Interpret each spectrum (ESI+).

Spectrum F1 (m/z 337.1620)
337.162 ... 1000 "C16H26NaO6+ (precursor)"
319.190 ... 27
319.153 ... 57
305.136 ... 24 "C15H22NaO5+"
291.156 ... 37 "C15H24NaO4+"
277.142 ... 58
263.125 ... 37 "C13H20NaO4+"
223.095 ... 25 "C12H15O4+"
221.116 ... 26 "C13H17O3+"
211.059 ... 31 "C10H11O5+"
Result: Tentative composition C16H26NaO6+. This scan alone may not settle the call. Estimated probability 0.82. Eluted at 5.9 min.

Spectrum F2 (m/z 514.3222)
347.206 ... 48
303.180 ... 156
259.153 ... 172 "C13H23O5+"
215.127 ... 1000 "C11H19O4+"
133.086 ... 58 "C6H13O3+"
89.059 ... 51 "C4H9O2+"
Result: Likely formula C23H44O11 ([M+NH4]+, ion C23H48NO11+). Estimated probability 0.88. Eluted at 5.8 min.
Ranked candidates for C23H44O11 [M+NH4]+: O=C(O)CCCCCCCC(=O)OCCOCCOCCOCCOCCOCCOCCO (in silico) (15%); O=C(CCCCCCCC(=O)OCCOCCOCCOCCO)OCCOCCOCCO (in silico) (7%); not listed (78%)

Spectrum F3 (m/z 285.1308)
285.131 ... 1000 "C12H22NaO6+ (precursor)"
267.138 ... 9
267.100 ... 12
267.066 ... 8
257.116 ... 10
257.081 ... 9
239.125 ... 71 "C11H20NaO4+"
227.107 ... 7
225.128 ... 7
225.091 ... 8
Result: Tentative composition C12H22NaO6+. Estimated probability 0.51. Eluted at 6.2 min.

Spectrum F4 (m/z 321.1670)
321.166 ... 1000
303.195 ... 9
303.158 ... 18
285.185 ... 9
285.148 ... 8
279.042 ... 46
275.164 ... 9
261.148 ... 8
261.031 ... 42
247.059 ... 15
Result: Tentative composition C16H26NaO5+. This scan alone may not settle the call. Eluted at 6.0 min.

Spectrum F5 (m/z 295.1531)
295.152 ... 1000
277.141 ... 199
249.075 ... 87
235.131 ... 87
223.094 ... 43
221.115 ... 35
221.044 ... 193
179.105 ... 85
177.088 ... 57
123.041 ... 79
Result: Tentative composition C16H23O5+. May be an in-source fragment. Eluted at 5.8 min.

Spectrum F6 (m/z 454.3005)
438.365 ... 40
391.233 ... 157 "C19H35O8+"
373.432 ... 40
347.205 ... 65
303.180 ... 163
295.819 ... 50
259.154 ... 205
215.127 ... 1000 "C11H19O4+"
186.112 ... 463 "C9H16NO3+"
180.111 ... 42
Result: Tentative composition C21H44NO9+. This scan alone may not settle the call. Estimated probability 0.75. Eluted at 5.6 min.

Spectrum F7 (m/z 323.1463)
323.146 ... 1000 "C15H24NaO6+ (precursor)"
305.173 ... 56
305.136 ... 47 "C15H22NaO5+"
277.141 ... 41
263.126 ... 76 "C13H20NaO4+"
223.094 ... 24 "C10H16NaO4+"
209.078 ... 105 "C9H14NaO4+"
193.084 ... 32
179.068 ... 32
123.041 ... 31 "C5H8NaO2+"
Result: Likely formula C15H24O6 ([M+Na]+, ion C15H24NaO6+). This scan alone may not settle the call. Estimated probability 0.77. Eluted at 5.4 min.

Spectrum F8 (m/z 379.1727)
379.171 ... 1000 "C18H28NaO7+ (precursor)"
361.198 ... 35
361.165 ... 40
335.183 ... 28 "C17H28NaO5+"
333.165 ... 42 "C17H26NaO5+"
319.151 ... 94 "C16H24NaO5+"
291.155 ... 30 "C15H24NaO4+"
279.120 ... 129 "C13H20NaO5+"
265.103 ... 37 "C12H18NaO5+"
209.078 ... 35 "C9H14NaO4+"
Result: Tentative composition C18H28NaO7+. Estimated probability 0.59. Eluted at 6.0 min.

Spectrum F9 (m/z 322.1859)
304.162 ... 124
262.036 ... 264
238.300 ... 121
221.041 ... 121
212.201 ... 108
186.055 ... 120
157.049 ... 1000 "C7H9O4+"
139.123 ... 137
108.968 ... 110
106.026 ... 125
Result: Tentative composition C14H28NO7+. This scan alone may not settle the call. Estimated probability 0.77. Eluted at 6.0 min.

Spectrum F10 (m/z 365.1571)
365.157 ... 1000 "C17H26NaO7+ (precursor)"
347.184 ... 41
347.146 ... 60 "C17H24NaO6+"
321.131 ... 30 "C15H22NaO6+"
319.152 ... 51 "C16H24NaO5+"
305.136 ... 64 "C15H22NaO5+"
303.156 ... 25 "C16H24NaO4+"
249.111 ... 21 "C14H17O4+"
219.100 ... 25 "C13H15O3+"
209.080 ... 20 "C11H13O4+"
Result: Likely formula C17H26O7 ([M+Na]+, ion C17H26NaO7+). Estimated probability 0.76. Eluted at 4.9 min.

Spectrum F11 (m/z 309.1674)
309.167 ... 985 "C15H26NaO5+ (precursor)"
291.193 ... 21
291.161 ... 29
277.141 ... 1000 "C14H22NaO4+"
Result: Likely formula C15H26O5 ([M+Na]+, ion C15H26NaO5+). Estimated probability 0.76. Eluted at 6.3 min.

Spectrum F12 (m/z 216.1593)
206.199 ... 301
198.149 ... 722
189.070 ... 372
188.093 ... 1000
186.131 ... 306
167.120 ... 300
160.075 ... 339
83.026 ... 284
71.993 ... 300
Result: Tentative composition C11H22NO3+. Eluted at 5.0 min.

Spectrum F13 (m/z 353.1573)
353.157 ... 1000 "C16H26NaO7+ (precursor)"
335.147 ... 90
293.136 ... 40 "C14H22NaO5+"
291.157 ... 33
253.105 ... 33 "C11H18NaO5+"
249.109 ... 139 "C12H18NaO4+"
209.078 ... 41 "C9H14NaO4+"
205.120 ... 41 "C11H18NaO2+"
195.064 ... 34
181.084 ... 38 "C8H14NaO3+"
Result: Tentative composition C16H26NaO7+. Estimated probability 0.56. Eluted at 4.9 min.

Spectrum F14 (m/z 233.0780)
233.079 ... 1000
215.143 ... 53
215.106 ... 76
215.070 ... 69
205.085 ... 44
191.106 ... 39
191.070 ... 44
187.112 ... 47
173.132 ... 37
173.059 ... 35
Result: The ion is C11H14NaO4+. This ion alone may not settle the call. Eluted at 5.0 min.

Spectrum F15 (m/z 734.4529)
347.207 ... 43
303.180 ... 154 "C15H27O6+"
259.154 ... 235 "C13H23O5+"
241.143 ... 50 "C13H21O4+"
215.128 ... 1000 "C11H19O4+"
189.112 ... 21
177.112 ... 25
133.086 ... 137 "C6H13O3+"
89.059 ... 153 "C4H9O2+"
Result: Likely formula C33H64O16 ([M+NH4]+, ion C33H68NO16+). Estimated probability 0.87. Eluted at 6.2 min.

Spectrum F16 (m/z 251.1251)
251.125 ... 1000 "C12H20NaO4+ (precursor)"
233.152 ... 58
233.117 ... 65
233.078 ... 26
223.040 ... 24
209.080 ... 54
205.122 ... 47
191.104 ... 796 "C10H16NaO2+"
191.072 ... 34
123.116 ... 29
Result: The ion is C12H20NaO4+. This scan alone may not settle the call. Estimated probability 0.94. Eluted at 5.2 min.

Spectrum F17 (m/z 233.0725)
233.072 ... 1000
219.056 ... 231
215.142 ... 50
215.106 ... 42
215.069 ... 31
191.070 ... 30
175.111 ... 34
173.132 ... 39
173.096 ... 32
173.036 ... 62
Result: Tentative composition C13H14O2P+. This scan alone may not settle the call. Eluted at 6.3 min.

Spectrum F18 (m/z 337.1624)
337.163 ... 1000 "C16H26NaO6+ (precursor)"
319.152 ... 72
305.136 ... 22 "C15H22NaO5+"
279.120 ... 31 "C13H20NaO5+"
277.140 ... 40 "C14H22NaO4+"
223.095 ... 27 "C12H15O4+"
219.099 ... 30 "C11H16NaO3+"
193.085 ... 23 "C11H13O3+"
181.084 ... 34 "C8H14NaO3+"
163.073 ... 29 "C8H12NaO2+"
Result: Tentative composition C16H26NaO6+. This scan alone may not settle the call. Estimated probability 0.85. Eluted at 5.5 min.

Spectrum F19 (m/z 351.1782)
351.175 ... 1000 "C17H28NaO6+ (precursor)"
333.204 ... 16
333.167 ... 36 "C17H26NaO5+"
319.150 ... 19 "C16H24NaO5+"
305.173 ... 26 "C16H26NaO4+"
293.135 ... 17 "C14H22NaO5+"
291.156 ... 28 "C15H24NaO4+"
237.109 ... 22 "C11H18NaO4+"
193.083 ... 19 "C9H14NaO3+"
181.083 ... 19 "C8H14NaO3+"
Result: Tentative composition C17H28NaO6+. This scan alone may not settle the call. Estimated probability 0.81. Eluted at 5.7 min.

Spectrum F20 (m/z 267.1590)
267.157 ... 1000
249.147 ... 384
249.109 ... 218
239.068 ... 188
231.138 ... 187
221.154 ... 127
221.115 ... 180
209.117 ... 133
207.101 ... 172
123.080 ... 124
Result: Neutral losses: H2O to 249.147, 2 H2O to 231.138, CH2O2 to 221.154. Small ions: 123.080 C8H11O+. Eluted at 5.5 min.

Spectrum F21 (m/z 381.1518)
381.152 ... 1000 "C17H26NaO8+ (precursor)"
363.179 ... 63
363.143 ... 71
335.146 ... 47 "C16H24NaO6+"
323.143 ... 50
321.132 ... 59 "C17H21O6+"
277.140 ... 51 "C14H22NaO4+"
265.105 ... 37
263.125 ... 76 "C13H20NaO4+"
223.095 ... 40
Result: Likely formula C17H26O8 ([M+Na]+, ion C17H26NaO8+). Estimated probability 0.79. Eluted at 4.9 min.

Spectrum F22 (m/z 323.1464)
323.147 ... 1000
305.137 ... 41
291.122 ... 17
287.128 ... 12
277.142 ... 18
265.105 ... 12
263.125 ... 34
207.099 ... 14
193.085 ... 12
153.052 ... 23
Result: The ion is C15H24NaO6+. This scan alone may not settle the call. Eluted at 4.9 min.

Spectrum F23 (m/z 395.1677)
395.166 ... 1000 "C18H28NaO8+ (precursor)"
377.157 ... 57 "C18H26NaO7+"
349.161 ... 71 "C17H26NaO6+"
335.146 ... 95 "C16H24NaO6+"
291.156 ... 49 "C15H24NaO4+"
281.137 ... 37 "C15H21O5+"
225.073 ... 50 "C9H14NaO5+"
223.094 ... 92 "C10H16NaO4+"
209.079 ... 62 "C9H14NaO4+"
195.063 ... 47
Result: Tentative composition C18H28NaO8+. Estimated probability 0.77. Eluted at 5.3 min.

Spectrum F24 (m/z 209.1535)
209.153 ... 1000 "C13H21O2+ (precursor)"
191.143 ... 291 "C13H19O+"
191.106 ... 400
191.071 ... 168
174.025 ... 310
172.028 ... 278
163.112 ... 320 "C11H15O+"
163.075 ... 191
149.132 ... 268 "C11H17+"
149.096 ... 298 "C10H13O+"
Result: The ion is C13H21O2+. Estimated probability 1.00. Eluted at 5.9 min.
Ranked candidates for C13H20O2 [M+H]+: CC(=O)C=CC12OC1(C)CCCC2(C)C (33%); not listed (67%)

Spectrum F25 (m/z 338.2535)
320.222 ... 65
278.142 ... 35
263.880 ... 29
214.972 ... 29
191.104 ... 44
182.085 ... 29
155.139 ... 44
154.122 ... 34
152.025 ... 29
101.059 ... 1000 "C5H9O2+"
Result: Tentative composition C16H36NO6+. This ion alone may not settle the call. Estimated probability 0.82. Eluted at 5.6 min.

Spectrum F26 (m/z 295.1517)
295.151 ... 1000 "C14H24NaO5+ (precursor)"
277.142 ... 80
253.069 ... 34
249.111 ... 47
237.109 ... 76 "C11H18NaO4+"
235.131 ... 75 "C14H19O3+"
235.095 ... 39
181.083 ... 362 "C8H14NaO3+"
137.057 ... 63 "C6H10NaO2+"
123.041 ... 264 "C5H8NaO2+"
Result: Tentative composition C14H24NaO5+. This scan alone may not settle the call. Estimated probability 0.73. Eluted at 5.0 min.

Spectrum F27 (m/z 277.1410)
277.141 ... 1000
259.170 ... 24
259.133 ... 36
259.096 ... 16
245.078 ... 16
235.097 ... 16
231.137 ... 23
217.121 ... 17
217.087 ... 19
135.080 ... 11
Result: Tentative composition C14H22NaO4+. This scan alone may not settle the call. Eluted at 6.1 min.

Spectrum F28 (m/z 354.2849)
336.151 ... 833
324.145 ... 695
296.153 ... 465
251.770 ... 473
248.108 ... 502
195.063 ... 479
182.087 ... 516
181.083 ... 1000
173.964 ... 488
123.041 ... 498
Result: The ion is C17H40NO6+. This scan alone may not settle the call. Eluted at 5.0 min.

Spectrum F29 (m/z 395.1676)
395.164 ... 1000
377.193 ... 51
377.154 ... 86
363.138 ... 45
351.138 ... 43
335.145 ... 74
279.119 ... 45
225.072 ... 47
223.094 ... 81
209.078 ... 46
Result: Neutral losses: C2H4O2 to 335.145. Eluted at 4.9 min.

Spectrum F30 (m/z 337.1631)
337.163 ... 1000 "C16H26NaO6+ (precursor)"
319.151 ... 72 "C16H24NaO5+"
293.137 ... 23
291.158 ... 33
277.104 ... 31 "C13H18NaO5+"
275.163 ... 24
251.091 ... 27
249.146 ... 52 "C13H22NaO3+"
233.116 ... 26 "C14H17O3+"
223.095 ... 23
Result: Likely formula C16H26O6 ([M+Na]+, ion C16H26NaO6+). This scan alone may not settle the call. Estimated probability 0.89. Eluted at 5.1 min.

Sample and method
Source given for the study: environmental samples
MS platform: LTQ Orbitrap Elite
Sample: material: sea spray aerosol on filter
Title: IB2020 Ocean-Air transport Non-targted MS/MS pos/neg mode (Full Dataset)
